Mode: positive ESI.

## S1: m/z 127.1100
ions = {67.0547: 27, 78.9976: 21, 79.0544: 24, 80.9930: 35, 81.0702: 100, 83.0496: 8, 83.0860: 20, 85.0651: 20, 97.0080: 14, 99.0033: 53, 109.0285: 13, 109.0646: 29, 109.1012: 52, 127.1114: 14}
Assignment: Ion C8H15O+, likely [M+H]+ of C8H14O; structure open. Elutes at 6.1 min.
Peak formulas, by exact mass: 127.1114 = C8H15O+ precursor; 109.1012 = C8H13+ (loss of H2O); 85.0651 = C5H9O+ (loss of C3H6); 83.0860 = C6H11+ (loss of C2H4O); 83.0496 = C5H7O+ (loss of C3H8); 81.0702 = C6H9+ (loss of C2H6O); 79.0544 = C6H7+ (loss of C2H8O); 67.0547 = C5H7+ (loss of C3H8O)

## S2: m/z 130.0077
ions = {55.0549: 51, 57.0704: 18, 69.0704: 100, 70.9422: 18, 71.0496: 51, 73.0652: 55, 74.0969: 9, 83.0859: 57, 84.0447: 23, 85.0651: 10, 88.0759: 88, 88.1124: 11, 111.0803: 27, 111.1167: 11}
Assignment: Not annotated. Elutes at 6.5 min.

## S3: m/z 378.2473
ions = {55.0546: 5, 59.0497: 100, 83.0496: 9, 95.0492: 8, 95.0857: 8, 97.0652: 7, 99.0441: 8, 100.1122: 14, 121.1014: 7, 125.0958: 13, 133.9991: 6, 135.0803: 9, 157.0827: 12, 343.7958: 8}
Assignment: Ion C18H36NO7+, likely [M+NH4]+ of C18H32O7; structure open. This scan alone may not settle the call. Elutes at 8.1 min.
Peak formulas, by exact mass: 135.0803 = C9H11O+; 125.0958 = C8H13O+; 121.1014 = C9H13+; 99.0441 = C5H7O2+; 97.0652 = C6H9O+; 95.0857 = C7H11+; 95.0492 = C6H7O+; 83.0496 = C5H7O+; 59.0497 = C3H7O+; 55.0546 = C4H7+

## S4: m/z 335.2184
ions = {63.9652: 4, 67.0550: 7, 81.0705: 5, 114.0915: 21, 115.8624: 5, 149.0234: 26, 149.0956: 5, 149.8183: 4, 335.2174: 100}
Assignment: Low-mass fragments fit 114.0915 C6H12NO+, 81.0705 C6H9+, 67.0550 C5H7+. Elutes at 8.8 min.

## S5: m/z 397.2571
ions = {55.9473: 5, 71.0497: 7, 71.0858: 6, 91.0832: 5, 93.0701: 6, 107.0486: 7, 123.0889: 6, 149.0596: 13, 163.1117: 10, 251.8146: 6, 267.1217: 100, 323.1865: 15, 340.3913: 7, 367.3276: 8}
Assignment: Likely CC(C)(C)c1cc(CCC(=O)OCC(CO)(CO)CO)cc(C(C)(C)C)c1O (C22H36O6, [M+H]+). Elutes at 8.9 min.
Peak formulas, by exact mass: 323.1865 = C18H27O5+ (loss of C4H10O); 267.1217 = C14H19O5+; 163.1117 = C11H15O+; 149.0596 = C9H9O2+; 107.0486 = C7H7O+ hydroxybenzyl; 93.0701 = C7H9+; 71.0858 = C5H11+; 71.0497 = C4H7O+
Candidates for C22H36O6 [M+H]+, with the chance of each: 0.71 CC(C)(C)c1cc(CCC(=O)OCC(CO)(CO)CO)cc(C(C)(C)C)c1O; 0.29 other

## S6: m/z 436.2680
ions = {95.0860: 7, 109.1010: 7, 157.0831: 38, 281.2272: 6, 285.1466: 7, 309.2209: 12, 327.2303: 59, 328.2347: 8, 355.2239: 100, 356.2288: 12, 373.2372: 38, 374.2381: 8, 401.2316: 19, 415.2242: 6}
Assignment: Ion C24H38NO6+, likely [M+NH4]+ of C24H34O6; structure open. Elutes at 9.0 min.

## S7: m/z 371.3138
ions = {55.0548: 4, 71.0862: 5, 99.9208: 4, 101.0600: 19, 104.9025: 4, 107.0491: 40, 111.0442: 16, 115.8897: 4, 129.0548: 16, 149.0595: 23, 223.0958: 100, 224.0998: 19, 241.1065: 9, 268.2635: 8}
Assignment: Likely siloxane background ion. This scan alone may not settle the call. Elutes at 9.0 min.

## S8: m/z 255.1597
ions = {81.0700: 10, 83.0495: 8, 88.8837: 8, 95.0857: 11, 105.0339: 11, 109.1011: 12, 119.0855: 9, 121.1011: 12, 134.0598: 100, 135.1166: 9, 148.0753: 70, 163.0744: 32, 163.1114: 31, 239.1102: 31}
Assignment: Ion formula probably C14H23O4+. This scan alone may not settle the call. Much of the strong signal is not assigned to this ion. Elutes at 9.0 min.

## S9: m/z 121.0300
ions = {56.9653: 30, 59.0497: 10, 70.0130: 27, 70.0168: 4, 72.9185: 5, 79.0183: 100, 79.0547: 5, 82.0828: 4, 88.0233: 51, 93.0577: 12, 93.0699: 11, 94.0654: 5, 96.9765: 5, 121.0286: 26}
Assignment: Ion formula probably C7H5O2+. Much of the strong signal is not assigned to this ion. Elutes at 9.1 min.

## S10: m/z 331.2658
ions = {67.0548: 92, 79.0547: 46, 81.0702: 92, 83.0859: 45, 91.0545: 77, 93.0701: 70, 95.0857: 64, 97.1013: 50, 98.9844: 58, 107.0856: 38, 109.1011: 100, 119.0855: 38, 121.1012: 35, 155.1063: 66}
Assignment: Formula candidates: C19H39O2S+, score 0.67. If right, neutral C19H38O2S, [M+H]+. Under C19H39O2S+: assigned ions: 155.1063 C9H15O2+, 121.1012 C9H13+, 119.0855 C9H11+, 109.1011 C8H13+, 107.0856 C8H11+, 97.1013 C7H13+, 95.0857 C7H11+, 93.0701 C7H9+, 91.0545 C7H7+, 83.0859 C6H11+, 81.0702 C6H9+, 79.0547 C6H7+, 67.0548 C5H7+. Elutes at 9.3 min.

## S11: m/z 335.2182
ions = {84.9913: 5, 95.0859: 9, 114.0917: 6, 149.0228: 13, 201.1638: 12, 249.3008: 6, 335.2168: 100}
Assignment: Ion formula probably C18H32NaO4+. Elutes at 9.3 min.
Peak formulas, by exact mass: 335.2168 = C18H32NaO4+ precursor; 201.1638 = C15H21+; 95.0859 = C7H11+; 84.9913 = C3HO3+

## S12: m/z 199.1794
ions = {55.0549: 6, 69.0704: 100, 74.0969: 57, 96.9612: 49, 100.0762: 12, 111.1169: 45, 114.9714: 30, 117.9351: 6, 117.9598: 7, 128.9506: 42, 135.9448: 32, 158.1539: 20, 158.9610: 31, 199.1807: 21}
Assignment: Ion formula probably C11H23N2O+. Another ion of the same compound would help confirm this. Elutes at 9.3 min.
Peak formulas, by exact mass: 199.1807 = C11H23N2O+ precursor; 158.1539 = C9H20NO+ (loss of C2H3N); 111.1169 = C8H15+ (loss of C3H8N2O); 100.0762 = C5H10NO+ (loss of C6H13N); 74.0969 = C4H12N+; 69.0704 = C5H9+; 55.0549 = C4H7+

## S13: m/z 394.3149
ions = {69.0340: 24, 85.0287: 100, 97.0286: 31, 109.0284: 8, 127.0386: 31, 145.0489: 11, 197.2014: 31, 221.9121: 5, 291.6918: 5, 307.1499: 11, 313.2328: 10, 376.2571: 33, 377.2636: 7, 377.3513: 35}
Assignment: Low-mass fragments fit 97.0286 C5H5O2+, 85.0287 C4H5O2+, 69.0340 C4H5O+. Elutes at 9.5 min.

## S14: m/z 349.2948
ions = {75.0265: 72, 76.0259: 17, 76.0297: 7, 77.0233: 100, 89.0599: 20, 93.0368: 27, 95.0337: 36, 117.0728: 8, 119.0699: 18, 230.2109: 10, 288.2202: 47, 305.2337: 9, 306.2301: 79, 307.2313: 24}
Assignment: Low-mass fragments fit 119.0699 C5H11O3+, 89.0599 C4H9O2+, 77.0233 C2H5O3+. Elutes at 9.9 min.

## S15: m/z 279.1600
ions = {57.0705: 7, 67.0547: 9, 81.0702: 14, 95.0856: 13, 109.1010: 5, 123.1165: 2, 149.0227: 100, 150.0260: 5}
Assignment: Ion C16H23O4+, likely [M+H]+ of C16H22O4; structure open. Class: Benzene and substituted derivatives. Elutes at 9.9 min.
Peak formulas, by exact mass: 149.0227 = C8H5O3+; 109.1010 = C8H13+; 95.0856 = C7H11+; 81.0702 = C6H9+; 67.0547 = C5H7+; 57.0705 = C4H9+
Candidates for C16H22O4 [M+H]+, with the chance of each: 0.30 Dibutyl phthalate, CCCCOC(=O)c1ccccc1C(=O)OCCCC; 0.08 Diisobutyl phthalate, CC(C)COC(=O)c1ccccc1C(=O)OCC(C)C; 0.62 other

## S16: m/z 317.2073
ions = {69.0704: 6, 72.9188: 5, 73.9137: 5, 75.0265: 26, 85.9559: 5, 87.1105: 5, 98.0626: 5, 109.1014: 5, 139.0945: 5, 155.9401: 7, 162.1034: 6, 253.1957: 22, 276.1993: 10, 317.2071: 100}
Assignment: The ion is C18H30NaO3+. Another ion of the same compound would help confirm this. Elutes at 10.0 min.

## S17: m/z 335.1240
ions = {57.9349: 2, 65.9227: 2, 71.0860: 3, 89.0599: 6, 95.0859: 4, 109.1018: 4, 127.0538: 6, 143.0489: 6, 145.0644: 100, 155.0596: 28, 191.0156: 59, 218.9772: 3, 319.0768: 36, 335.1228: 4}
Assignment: Low-mass fragments fit 127.0538 C10H7+, 89.0599 C4H9O2+. Elutes at 10.0 min.

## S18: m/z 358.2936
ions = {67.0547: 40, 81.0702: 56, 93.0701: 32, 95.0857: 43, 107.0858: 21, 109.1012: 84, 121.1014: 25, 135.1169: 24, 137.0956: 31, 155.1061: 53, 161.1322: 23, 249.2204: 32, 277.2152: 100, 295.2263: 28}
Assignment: Ion formula probably C18H41NNaO4+. Another ion of the same compound would help confirm this. Elutes at 10.4 min.
Peak formulas, by exact mass: 249.2204 = C17H29O+; 161.1322 = C12H17+; 155.1061 = C9H15O2+; 137.0956 = C9H13O+; 135.1169 = C10H15+; 121.1014 = C9H13+; 109.1012 = C8H13+; 107.0858 = C8H11+; 95.0857 = C7H11+; 93.0701 = C7H9+; 81.0702 = C6H9+; 67.0547 = C5H7+

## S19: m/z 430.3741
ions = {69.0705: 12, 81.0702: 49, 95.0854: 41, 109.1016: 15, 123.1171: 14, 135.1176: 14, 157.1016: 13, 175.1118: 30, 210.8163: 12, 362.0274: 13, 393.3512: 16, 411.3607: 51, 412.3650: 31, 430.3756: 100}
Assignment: Ion C29H49O2+, likely [M+H]+ of C29H48O2; structure open. The selected precursor is its M+1 isotope peak. Elutes at 10.7 min.

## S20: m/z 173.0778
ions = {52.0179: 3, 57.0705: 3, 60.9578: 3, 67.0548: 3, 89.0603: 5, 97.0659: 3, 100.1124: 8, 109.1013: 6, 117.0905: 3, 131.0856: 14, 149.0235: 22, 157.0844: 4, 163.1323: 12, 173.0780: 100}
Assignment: Ion formula probably C6H14NaO4+. The call may need more than this one scan. Elutes at 11.9 min.

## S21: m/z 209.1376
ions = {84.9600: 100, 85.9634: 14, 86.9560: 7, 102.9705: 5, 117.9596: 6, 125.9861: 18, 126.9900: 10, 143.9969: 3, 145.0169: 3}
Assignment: The ion is C9H21O5+. Much of the strong signal is not assigned to this ion. Elutes at 14.2 min.

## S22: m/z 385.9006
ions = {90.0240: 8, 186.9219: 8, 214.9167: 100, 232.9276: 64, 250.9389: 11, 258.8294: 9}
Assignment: Likely inorganic or metal-containing ion. Elutes at 14.2 min.

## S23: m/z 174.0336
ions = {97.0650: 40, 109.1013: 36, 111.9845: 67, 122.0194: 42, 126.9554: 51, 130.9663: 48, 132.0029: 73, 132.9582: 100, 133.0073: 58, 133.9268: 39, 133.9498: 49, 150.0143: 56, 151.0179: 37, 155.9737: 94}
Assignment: Low-mass fragments fit 97.0650 C6H9O+. Elutes at 14.7 min.

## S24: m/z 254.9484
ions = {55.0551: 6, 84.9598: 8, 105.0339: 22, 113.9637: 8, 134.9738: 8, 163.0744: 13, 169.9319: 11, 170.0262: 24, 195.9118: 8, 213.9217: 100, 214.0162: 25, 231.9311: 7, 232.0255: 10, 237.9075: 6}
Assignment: No annotation. Elutes at 14.8 min.

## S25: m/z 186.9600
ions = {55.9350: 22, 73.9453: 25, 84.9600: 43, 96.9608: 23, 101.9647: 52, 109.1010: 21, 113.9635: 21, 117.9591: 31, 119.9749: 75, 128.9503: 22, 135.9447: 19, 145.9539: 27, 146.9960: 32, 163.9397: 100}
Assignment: Likely inorganic or metal-containing ion. Elutes at 15.0 min.

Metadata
Organisms in the study include: Bacteria, Fungi
Mass spectrometer: Q Exactive Plus
Study design: Building material coupons (OSB, MDF, gypsum, mold-resistant gypsum) were naturally inoculated at three locations, then wetted or kept dry at high humidity and swabbed over 30 days. Metabolomics, amplicon sequencing and qPCR were used to follow microbial and metabolic succession.
Preparation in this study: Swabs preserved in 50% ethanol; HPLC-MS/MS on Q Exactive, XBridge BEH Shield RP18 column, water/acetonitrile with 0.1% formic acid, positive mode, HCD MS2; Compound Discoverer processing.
Material: building material coupon swab
Setting: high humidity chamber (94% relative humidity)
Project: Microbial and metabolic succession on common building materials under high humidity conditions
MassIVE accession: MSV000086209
